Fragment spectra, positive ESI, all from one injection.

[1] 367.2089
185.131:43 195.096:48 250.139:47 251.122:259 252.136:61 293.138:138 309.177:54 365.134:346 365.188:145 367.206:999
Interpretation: Best ion formula, uncertain: C18H32NaO6+. It comes off at 3.4 min.

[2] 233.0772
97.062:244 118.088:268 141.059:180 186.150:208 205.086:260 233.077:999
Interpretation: Ion formula C11H14NaO4+; adduct and structure open. This scan alone may not settle the call. It comes off at 3.4 min.

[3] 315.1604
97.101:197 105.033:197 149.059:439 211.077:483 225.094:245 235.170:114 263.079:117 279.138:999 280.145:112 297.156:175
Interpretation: Ion C19H23O4+, likely [M+H]+ of C19H22O4; structure open. This scan alone may not settle the call. It comes off at 3.4 min.
Peak assignments: 279.138 C19H19O2+ (loss of 2 H2O); 211.077 C14H11O2+ (loss of C5H12O2); 149.059 C9H9O2+ (loss of C10H14O2); 105.033 C7H5O+; 97.101 C7H13+
Chance of each structure for C19H22O4 [M+H]+: Oc1ccc2cc1Oc1ccc(cc1)CCC(O)CC(O)CC2 12%; Oc1ccc2cc1-c1cc(ccc1O)CCC(O)CC(O)CC2 7%; other 81%

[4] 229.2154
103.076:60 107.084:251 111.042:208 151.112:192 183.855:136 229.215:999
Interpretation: Best ion formula, uncertain: C14H29O2+. This scan alone may not settle the call. It comes off at 3.4 min.

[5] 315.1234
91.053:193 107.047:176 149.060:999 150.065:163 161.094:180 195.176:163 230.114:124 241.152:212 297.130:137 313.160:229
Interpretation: Ion formula C18H19O5+; adduct and structure open. This scan alone may not settle the call. Some main peaks are unassigned, so the spectrum may be mixed. It comes off at 3.5 min.

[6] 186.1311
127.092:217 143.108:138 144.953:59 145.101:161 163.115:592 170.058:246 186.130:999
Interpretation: Formula: undetermined. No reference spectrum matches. It comes off at 3.5 min.

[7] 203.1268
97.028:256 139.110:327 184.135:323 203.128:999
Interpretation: Best ion formula, uncertain: C10H19O4+. It comes off at 3.5 min.

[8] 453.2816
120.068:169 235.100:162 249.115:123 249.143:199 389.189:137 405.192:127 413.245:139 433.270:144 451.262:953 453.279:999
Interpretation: Ranked ion formulas (unconfirmed): C20H41N2O9+, score 0.08. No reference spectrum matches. It comes off at 3.6 min.

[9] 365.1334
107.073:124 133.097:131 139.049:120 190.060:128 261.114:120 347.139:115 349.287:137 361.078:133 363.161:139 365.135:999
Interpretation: Best ion formula, uncertain: C20H22NaO5+. This ion alone may not settle the call. It comes off at 3.6 min.

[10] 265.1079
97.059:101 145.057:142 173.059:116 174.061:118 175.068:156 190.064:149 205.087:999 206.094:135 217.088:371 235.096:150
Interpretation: Ion formula C14H17O5+; adduct and structure open. This scan alone may not settle the call. It comes off at 3.6 min.
Peak assignments: 235.096 C13H15O4+ (loss of CH2O); 205.087 C12H13O3+ (loss of C2H4O2); 173.059 C11H9O2+ (loss of C3H8O3)
Chance of each structure for C14H16O5 [M+H]+: COC(=O)C1=C(O)CCc2c1ccc(OC)c2OC 12%; 2-(3,4-dimethoxyphenyl)-4-methoxy-2,3-dihydropyran-6-one, COC1=CC(=O)OC(c2ccc(OC)c(OC)c2)C1 3%; other 85%

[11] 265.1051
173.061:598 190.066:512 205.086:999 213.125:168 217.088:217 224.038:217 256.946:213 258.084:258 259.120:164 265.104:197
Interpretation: Ion formula C14H17O5+; adduct and structure open. This scan alone may not settle the call. It comes off at 3.6 min.

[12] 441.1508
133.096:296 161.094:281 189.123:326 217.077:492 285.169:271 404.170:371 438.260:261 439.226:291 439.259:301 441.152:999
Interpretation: Best ion formula, uncertain: C22H26NaO8+. This scan alone may not settle the call. Some main peaks are unassigned, so the spectrum may be mixed. It comes off at 3.6 min.

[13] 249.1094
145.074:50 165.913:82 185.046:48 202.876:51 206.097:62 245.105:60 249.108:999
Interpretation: Best ion formula, uncertain: C12H18NaO4+. This scan alone may not settle the call. It comes off at 3.7 min.

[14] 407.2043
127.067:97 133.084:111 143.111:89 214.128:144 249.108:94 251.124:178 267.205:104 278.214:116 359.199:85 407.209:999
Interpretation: Best ion formula, uncertain: C22H31O7+. This scan alone may not settle the call. It comes off at 3.7 min.

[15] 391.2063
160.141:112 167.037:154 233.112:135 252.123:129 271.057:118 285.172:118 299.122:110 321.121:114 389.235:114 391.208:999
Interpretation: Best ion formula, uncertain: C20H32NaO6+. This scan alone may not settle the call. It comes off at 3.7 min.

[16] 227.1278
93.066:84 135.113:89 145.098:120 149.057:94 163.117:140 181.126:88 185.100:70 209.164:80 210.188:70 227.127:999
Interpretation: Best ion formula, uncertain: C12H19O4+. It comes off at 3.7 min.

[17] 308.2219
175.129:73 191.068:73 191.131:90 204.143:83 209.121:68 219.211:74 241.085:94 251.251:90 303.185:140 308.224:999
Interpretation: Best ion formula, uncertain: C18H30NO3+. It comes off at 3.7 min.

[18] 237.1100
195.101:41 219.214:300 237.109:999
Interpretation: Best ion formula, uncertain: C11H18NaO4+. This scan alone may not settle the call. It comes off at 3.8 min.

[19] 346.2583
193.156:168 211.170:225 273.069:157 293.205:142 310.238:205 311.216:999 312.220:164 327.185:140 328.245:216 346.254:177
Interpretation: Best ion formula, uncertain: C18H36NO5+. It comes off at 3.8 min.

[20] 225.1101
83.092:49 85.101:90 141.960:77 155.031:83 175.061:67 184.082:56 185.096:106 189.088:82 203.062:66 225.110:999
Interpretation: Best ion formula, uncertain: C10H18NaO4+. This scan alone may not settle the call. It comes off at 3.9 min.

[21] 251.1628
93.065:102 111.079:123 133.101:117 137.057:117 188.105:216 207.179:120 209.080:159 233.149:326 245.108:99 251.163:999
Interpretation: Best ion formula, uncertain: C15H23O3+. This scan alone may not settle the call. It comes off at 3.9 min.

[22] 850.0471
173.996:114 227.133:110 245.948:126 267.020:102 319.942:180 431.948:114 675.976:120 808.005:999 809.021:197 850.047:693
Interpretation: Losses from the precursor: C3H6 to 808.005. Formula: undetermined. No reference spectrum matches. It comes off at 3.9 min.

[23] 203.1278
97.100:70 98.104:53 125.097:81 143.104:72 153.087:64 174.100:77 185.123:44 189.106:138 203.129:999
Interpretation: Best ion formula, uncertain: C10H19O4+. It comes off at 3.9 min.

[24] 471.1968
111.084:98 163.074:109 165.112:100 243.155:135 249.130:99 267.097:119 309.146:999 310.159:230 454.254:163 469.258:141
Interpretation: Best ion formula, uncertain: C26H31O8+. This scan alone may not settle the call. It comes off at 3.9 min.
Peak assignments: 309.146 C20H21O3+ (loss of C6H10O5); 165.112 C7H17O4+; 163.074 C10H11O2+

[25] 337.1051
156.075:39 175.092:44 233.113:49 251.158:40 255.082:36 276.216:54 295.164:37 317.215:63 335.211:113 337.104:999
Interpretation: Best ion formula, uncertain: C18H18NaO5+. This ion alone may not settle the call. It comes off at 3.9 min.

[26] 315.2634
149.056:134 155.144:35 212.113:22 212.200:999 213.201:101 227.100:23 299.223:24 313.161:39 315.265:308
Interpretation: [M+H]+ of C17H34N2O3; best candidate, uncertain: carboxymethyl-[3-(decanoylamino)propyl]-dimethylazanium, CCCCCCCCCC(=O)NCCC[N+](C)(C)CC(=O)O. This scan alone may not settle the call. It comes off at 4.0 min.
Peak assignments: 315.265 precursor; 212.200 C13H26NO+ (loss of C4H9NO2)
Chance of each structure for C17H35N2O3 [M+H]+: carboxymethyl-[3-(decanoylamino)propyl]-dimethylazanium, CCCCCCCCCC(=O)NCCC[N+](C)(C)CC(=O)O 68%; other 32%

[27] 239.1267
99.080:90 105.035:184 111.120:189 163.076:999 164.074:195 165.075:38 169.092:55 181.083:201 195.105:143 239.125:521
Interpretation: Ion C13H19O4+, likely [M+H]+ of C13H18O4; structure open. This scan alone may not settle the call. It comes off at 4.0 min.
Peak assignments: 239.125 precursor; 163.076 C10H11O2+ (loss of C3H8O2); 99.080 C6H11O+ (loss of C7H8O3)
Chance of each structure for C13H18O4 [M+H]+: 1-(2-hydroxypropoxy)propan-2-yl benzoate, CC(O)COCC(C)OC(=O)c1ccccc1 17%; 1-(1-hydroxypropan-2-yloxy)propan-2-yl benzoate, CC(CO)OCC(C)OC(=O)c1ccccc1 8%; 2-(2-hydroxypropoxy)propyl benzoate, CC(O)COC(C)COC(=O)c1ccccc1 8%; 3-(3-hydroxypropoxy)propyl benzoate, O=C(OCCCOCCCO)c1ccccc1 5%; 2-(1-hydroxypropan-2-yloxy)propyl benzoate, CC(CO)OC(C)COC(=O)c1ccccc1 4%; other 58%

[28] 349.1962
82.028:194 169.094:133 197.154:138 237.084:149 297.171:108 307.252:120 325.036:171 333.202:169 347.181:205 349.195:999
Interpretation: Best ion formula, uncertain: C18H30NaO5+. This scan alone may not settle the call. It comes off at 4.1 min.

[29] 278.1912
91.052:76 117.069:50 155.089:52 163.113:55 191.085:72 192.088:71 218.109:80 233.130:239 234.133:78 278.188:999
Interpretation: Ion formula C20H24N+; adduct and structure open. It comes off at 4.1 min.

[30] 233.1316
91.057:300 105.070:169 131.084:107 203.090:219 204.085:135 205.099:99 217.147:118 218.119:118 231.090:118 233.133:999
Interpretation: Ion formula C18H17+; adduct and structure open. This scan alone may not settle the call. It comes off at 4.1 min.

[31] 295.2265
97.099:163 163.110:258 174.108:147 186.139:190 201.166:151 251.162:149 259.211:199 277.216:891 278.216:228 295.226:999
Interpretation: Ion formula C18H31O3+; adduct and structure open. It comes off at 4.1 min.

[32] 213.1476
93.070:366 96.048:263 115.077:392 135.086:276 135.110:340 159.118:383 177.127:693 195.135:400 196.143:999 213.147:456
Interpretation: Ion C12H21O3+, likely [M+H]+ of C12H20O3; structure open. Some main peaks are unassigned, so the spectrum may be mixed. It comes off at 4.1 min.

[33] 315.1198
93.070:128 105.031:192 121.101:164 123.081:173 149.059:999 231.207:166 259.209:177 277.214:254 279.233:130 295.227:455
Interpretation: Best ion formula, uncertain: C18H19O5+. This scan alone may not settle the call. Some main peaks are unassigned, so the spectrum may be mixed. It comes off at 4.2 min.

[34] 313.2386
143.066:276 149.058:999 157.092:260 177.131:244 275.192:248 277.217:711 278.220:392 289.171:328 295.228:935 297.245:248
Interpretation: Ion formula C18H33O4+; adduct and structure open. This scan alone may not settle the call. Some main peaks are unassigned, so the spectrum may be mixed. It comes off at 4.2 min.

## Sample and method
Organism: Homo sapiens
Instrument: maXis
Study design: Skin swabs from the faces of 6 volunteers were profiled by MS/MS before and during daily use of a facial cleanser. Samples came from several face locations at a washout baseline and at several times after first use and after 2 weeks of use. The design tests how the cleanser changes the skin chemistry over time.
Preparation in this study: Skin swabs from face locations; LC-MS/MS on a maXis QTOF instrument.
Sample metadata: time: day 14, 24 hours after use; treatment: Colgate facial cleanser; material: facial skin swab
Data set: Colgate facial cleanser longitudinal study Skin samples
